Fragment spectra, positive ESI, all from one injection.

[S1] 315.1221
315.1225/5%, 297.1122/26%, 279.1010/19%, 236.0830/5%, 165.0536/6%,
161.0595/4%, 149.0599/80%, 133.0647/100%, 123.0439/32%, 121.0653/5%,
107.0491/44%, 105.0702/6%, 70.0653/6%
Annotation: Tentatively 6-Hydroxyenterolactone, O=C1OCC(Cc2cccc(O)c2)C1Cc1cc(O)ccc1O or a related isomer (C18H18O5, [M+H]+). Class: Furanoid lignans. (p = 0.52). RT 214 s.
Chance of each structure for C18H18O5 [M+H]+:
5-Hydroxyenterolactone, O=C1OCC(Cc2cccc(O)c2)C1Cc1cc(O)cc(O)c1, p=0.26
4'-Hydroxyenterolactone, O=C1OCC(Cc2ccc(O)c(O)c2)C1Cc1cccc(O)c1, p=0.10
4-Hydroxyenterolactone, O=C1OCC(Cc2cccc(O)c2)C1Cc1ccc(O)c(O)c1, p=0.08
6'-Hydroxyenterolactone, O=C1OCC(Cc2cc(O)ccc2O)C1Cc1cccc(O)c1, p=0.04
6-Hydroxyenterolactone, O=C1OCC(Cc2cccc(O)c2)C1Cc1cc(O)ccc1O, p=0.04
none of these, p=0.48
Annotated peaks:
105.0702 C8H9+
107.0491 C7H7O+
121.0653 C8H9O+
123.0439 C7H7O2+
133.0647 C9H9O+
149.0599 C9H9O2+
161.0595 C10H9O2+
165.0536 C9H9O3+
279.1010 C18H15O3+
297.1122 C18H17O4+
315.1225 precursor

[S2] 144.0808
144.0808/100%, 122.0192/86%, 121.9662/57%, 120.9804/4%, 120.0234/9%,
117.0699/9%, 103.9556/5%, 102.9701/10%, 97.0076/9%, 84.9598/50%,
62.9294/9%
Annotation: Best ion formula, uncertain: C10H10N+. May be an in-source fragment. Much of the strong signal is not assigned to this ion. RT 220 s.

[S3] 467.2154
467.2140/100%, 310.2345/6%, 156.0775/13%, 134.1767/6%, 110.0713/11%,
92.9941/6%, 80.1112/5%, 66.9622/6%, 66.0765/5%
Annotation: Composition C24H32N2NaO6+; not identified further. Another ion of the same compound would help confirm this. RT 202 s.

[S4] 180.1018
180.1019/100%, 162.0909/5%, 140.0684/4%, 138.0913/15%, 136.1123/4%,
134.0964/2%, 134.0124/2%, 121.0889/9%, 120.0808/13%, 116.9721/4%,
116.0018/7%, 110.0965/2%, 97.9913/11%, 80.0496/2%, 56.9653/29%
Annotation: Composition C10H14NO2+; not identified further. RT 219 s.

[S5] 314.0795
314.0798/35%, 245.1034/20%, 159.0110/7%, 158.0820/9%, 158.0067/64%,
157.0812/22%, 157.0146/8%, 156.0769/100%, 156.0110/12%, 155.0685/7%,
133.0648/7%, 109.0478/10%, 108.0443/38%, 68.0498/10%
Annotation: By mass alone: 156.0769 C6H10N3O2+, 108.0443 C6H6NO+, 68.0498 C4H6N+. RT 218 s.

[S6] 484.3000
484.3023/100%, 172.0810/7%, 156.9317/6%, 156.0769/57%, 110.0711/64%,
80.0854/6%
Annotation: Best ion formula, uncertain: C24H42N3O7+. A better scan would help confirm this. (p = 0.74). RT 219 s.
Annotated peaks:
110.0711 C5H8N3+
156.0769 C6H10N3O2+
484.3023 precursor

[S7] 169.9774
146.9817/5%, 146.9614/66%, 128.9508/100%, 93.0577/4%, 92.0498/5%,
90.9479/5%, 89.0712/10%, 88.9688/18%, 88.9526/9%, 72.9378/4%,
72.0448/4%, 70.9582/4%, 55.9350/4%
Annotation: Likely inorganic or metal-containing ion. (p = 0.80). RT 223 s.

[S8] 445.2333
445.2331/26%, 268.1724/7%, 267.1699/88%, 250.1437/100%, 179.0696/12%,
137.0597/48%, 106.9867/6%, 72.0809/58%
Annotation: [M+H]+ of C24H32N2O6; best candidate, uncertain: JBIR-94, COc1cc(CCC(=O)NCCCCNC(=O)CCc2ccc(O)c(OC)c2)ccc1O. Class: Phenols. (p = 0.70). RT 202 s.
Chance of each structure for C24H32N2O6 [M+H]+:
JBIR-94, COc1cc(CCC(=O)NCCCCNC(=O)CCc2ccc(O)c(OC)c2)ccc1O, p=0.70
none of these, p=0.30
Annotated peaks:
72.0809 C4H10N+
137.0597 C8H9O2+
179.0696 C10H11O3+
250.1437 C14H20NO3+
267.1699 C14H23N2O3+
445.2331 precursor

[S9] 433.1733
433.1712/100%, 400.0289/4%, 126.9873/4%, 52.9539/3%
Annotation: Best ion formula, uncertain: C23H26N2NaO5+. RT 224 s.

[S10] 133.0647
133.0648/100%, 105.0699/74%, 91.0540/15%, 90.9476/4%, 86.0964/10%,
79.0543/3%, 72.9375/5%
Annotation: Mass differences fit CO to 105.0699, C2H2O to 91.0540. By mass alone: 105.0699 C8H9+, 91.0540 C7H7+, 86.0964 C5H12N+. RT 216 s.

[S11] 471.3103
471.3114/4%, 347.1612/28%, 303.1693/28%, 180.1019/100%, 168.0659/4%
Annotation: Best ion formula, uncertain: C29H43O5+. Another ion of the same compound would help confirm this. Much of the strong signal is not assigned to this ion. RT 225 s.

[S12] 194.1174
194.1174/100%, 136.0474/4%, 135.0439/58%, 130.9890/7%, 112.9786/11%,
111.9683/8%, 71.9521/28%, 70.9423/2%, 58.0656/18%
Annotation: Likely formula C11H16NO2 ([M]+, ion C11H16NO2+). (p = 0.81). RT 217 s.
Chance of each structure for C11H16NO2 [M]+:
(4-carboxyphenyl)methyl-trimethylazanium, C[N+](C)(C)Cc1ccc(C(=O)O)cc1, p=0.48
(3-carboxyphenyl)methyl-trimethylazanium, C[N+](C)(C)Cc1cccc(C(=O)O)c1, p=0.03
none of these, p=0.49
Annotated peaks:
58.0656 C3H8N+
135.0439 C8H7O2+
194.1174 precursor

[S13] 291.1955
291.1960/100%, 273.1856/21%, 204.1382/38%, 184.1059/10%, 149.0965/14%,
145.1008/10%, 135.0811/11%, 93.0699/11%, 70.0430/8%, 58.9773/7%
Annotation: Likely formula C18H26O3 ([M+H]+, ion C18H27O3+). (p = 0.77). RT 223 s.
Chance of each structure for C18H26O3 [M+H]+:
oxabolone, CC12CCC3C4CCC(=O)C(O)=C4CCC3C1CCC2O, p=0.33
COC1=CCC2=C(CCC3C2CCC2(C)C(O)COC32)C1, p=0.10
CCCOc1cc(C)c2c(c1C)CC(C(C)C(=O)O)CC2, p=0.05
none of these, p=0.52
Annotated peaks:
93.0699 C7H9+
135.0811 C9H11O+
145.1008 C11H13+
149.0965 C10H13O+
273.1856 C18H25O2+
291.1960 precursor

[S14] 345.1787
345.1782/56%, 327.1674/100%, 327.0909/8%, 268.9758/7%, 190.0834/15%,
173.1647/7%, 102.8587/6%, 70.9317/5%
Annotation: Best ion formula, uncertain: C17H26N2NaO4+. (p = 0.59). RT 205 s.
Annotated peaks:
173.1647 C9H21N2O+
190.0834 C9H13NNaO2+
327.1674 C17H24N2NaO3+
345.1782 precursor

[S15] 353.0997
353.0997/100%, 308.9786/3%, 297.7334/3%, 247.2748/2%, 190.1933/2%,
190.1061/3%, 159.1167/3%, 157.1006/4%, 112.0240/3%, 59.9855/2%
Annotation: Best ion formula, uncertain: C18H18NaO6+. RT 206 s.

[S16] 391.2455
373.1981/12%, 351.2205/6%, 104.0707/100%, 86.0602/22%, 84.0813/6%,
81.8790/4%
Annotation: By mass alone: 104.0707 C4H10NO2+, 86.0602 C4H8NO+, 84.0813 C5H10N+. RT 220 s.

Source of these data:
Species: Rattus
Instrument: Q Exactive
Preparation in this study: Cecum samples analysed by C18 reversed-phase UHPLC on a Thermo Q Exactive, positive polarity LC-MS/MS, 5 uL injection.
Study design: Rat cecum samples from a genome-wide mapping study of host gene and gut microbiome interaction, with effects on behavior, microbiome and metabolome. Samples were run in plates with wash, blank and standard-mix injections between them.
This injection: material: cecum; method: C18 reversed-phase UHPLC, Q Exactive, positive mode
Study: SEED - Rat Cecum
